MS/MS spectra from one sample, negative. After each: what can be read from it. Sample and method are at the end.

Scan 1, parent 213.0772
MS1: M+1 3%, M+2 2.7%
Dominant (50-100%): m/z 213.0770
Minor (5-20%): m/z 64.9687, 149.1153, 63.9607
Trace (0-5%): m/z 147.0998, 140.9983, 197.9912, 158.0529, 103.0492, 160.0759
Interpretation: Candidate ion formulas, none certain: C7H17O5S-, score 0.36. Retention 9.1 min. Energy setting: 30.

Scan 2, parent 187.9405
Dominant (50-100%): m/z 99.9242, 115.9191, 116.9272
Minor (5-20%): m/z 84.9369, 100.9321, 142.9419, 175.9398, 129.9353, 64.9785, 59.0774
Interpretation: Reads as inorganic or metal-containing ion. Confidence 0.80. Retention 9.1 min. Energy setting: 30.

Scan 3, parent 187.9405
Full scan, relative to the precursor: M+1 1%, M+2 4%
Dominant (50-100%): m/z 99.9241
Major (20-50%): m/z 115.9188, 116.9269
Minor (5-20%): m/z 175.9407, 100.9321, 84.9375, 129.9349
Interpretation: Reads as inorganic or metal-containing ion. Confidence 0.80. Retention 9.2 min. Energy setting: 30.

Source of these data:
Source: Homo sapiens
MS platform: Thermo Q Exactive Plus Orbitrap
Time: time point 19
Material: jejunum lumen supernatant
Method: HILIC, negative mode
Sample metadata: factor: Time point 19
Dataset: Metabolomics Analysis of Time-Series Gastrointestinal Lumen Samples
